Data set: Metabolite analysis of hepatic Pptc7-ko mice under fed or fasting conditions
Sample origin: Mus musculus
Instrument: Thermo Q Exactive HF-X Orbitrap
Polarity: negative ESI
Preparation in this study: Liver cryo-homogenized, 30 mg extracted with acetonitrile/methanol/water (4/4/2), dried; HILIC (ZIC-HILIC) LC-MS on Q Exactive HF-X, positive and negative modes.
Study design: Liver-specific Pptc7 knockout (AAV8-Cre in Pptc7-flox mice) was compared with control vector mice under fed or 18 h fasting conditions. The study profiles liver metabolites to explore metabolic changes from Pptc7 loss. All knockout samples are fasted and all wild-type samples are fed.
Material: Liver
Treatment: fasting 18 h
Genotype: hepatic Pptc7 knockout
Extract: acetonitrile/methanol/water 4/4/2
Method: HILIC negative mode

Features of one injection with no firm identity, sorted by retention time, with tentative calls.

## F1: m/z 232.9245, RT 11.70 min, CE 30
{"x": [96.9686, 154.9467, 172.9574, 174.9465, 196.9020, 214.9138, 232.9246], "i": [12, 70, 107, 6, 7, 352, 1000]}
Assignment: Likely inorganic or metal-containing ion. Estimated probability 0.80.

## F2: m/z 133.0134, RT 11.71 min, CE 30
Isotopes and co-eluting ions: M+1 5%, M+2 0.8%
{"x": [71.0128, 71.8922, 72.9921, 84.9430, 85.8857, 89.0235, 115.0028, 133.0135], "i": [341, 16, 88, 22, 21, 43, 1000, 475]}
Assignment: [M-H]- of C4H6O5; probably Malic acid, O=C(O)CC(O)C(=O)O or a near isomer. Estimated probability 0.82.
Ranked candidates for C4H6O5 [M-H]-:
  Malic acid, O=C(O)CC(O)C(=O)O: 36%
  2,3-dihydroxy-4-oxobutanoic acid, O=CC(O)C(O)C(=O)O: 9%
  2,4,4-trihydroxybut-3-enoic acid, O=C(O)C(O)C=C(O)O: 8%
  3,4,4-trihydroxybut-2-enoic acid, O=C(O)C=C(O)C(O)O: 4%
  other: 43%
Peak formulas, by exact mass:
  133.0135 precursor
  115.0028 C4H3O4- loss of H2O
  89.0235 C3H5O3- loss of CO2
  72.9921 C2HO3- loss of C2H4O2
  71.0128 C3H3O2- loss of CH2O3

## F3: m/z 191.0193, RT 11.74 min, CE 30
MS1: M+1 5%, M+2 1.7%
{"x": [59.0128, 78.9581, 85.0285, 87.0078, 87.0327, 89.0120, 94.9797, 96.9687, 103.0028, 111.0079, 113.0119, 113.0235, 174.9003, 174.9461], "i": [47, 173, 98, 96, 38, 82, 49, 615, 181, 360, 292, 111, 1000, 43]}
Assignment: Composition C6H7O7-; not identified further. Much of the strong signal is not assigned to this ion.

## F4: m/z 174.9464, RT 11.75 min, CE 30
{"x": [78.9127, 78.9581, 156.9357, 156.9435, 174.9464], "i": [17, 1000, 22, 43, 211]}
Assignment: Likely inorganic or metal-containing ion. Estimated probability 0.80.

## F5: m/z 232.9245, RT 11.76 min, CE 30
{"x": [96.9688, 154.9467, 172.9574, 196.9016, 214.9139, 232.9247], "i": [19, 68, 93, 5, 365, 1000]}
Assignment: Likely inorganic or metal-containing ion. Estimated probability 0.80.

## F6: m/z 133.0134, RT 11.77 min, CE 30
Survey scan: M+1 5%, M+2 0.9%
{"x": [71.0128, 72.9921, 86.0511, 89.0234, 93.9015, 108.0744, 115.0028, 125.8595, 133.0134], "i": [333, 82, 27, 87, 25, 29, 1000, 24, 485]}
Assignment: [M-H]- of C4H6O5; probably Malic acid, O=C(O)CC(O)C(=O)O or a near isomer. Estimated probability 0.82.
Ranked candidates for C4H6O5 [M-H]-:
  Malic acid, O=C(O)CC(O)C(=O)O: 36%
  2,3-dihydroxy-4-oxobutanoic acid, O=CC(O)C(O)C(=O)O: 9%
  2,4,4-trihydroxybut-3-enoic acid, O=C(O)C(O)C=C(O)O: 8%
  3,4,4-trihydroxybut-2-enoic acid, O=C(O)C=C(O)C(O)O: 4%
  other: 43%
Peak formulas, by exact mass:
  133.0134 precursor
  115.0028 C4H3O4- loss of H2O
  89.0234 C3H5O3- loss of CO2
  72.9921 C2HO3- loss of C2H4O2
  71.0128 C3H3O2- loss of CH2O3

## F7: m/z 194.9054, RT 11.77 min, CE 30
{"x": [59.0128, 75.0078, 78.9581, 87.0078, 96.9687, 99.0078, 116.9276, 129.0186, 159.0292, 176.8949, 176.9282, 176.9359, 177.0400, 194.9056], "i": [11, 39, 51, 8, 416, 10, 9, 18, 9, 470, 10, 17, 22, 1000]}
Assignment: Likely inorganic or metal-containing ion. Estimated probability 0.80.

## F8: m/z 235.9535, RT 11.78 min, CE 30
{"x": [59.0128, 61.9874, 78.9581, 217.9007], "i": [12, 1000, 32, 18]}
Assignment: Likely inorganic or metal-containing ion. Estimated probability 0.80.
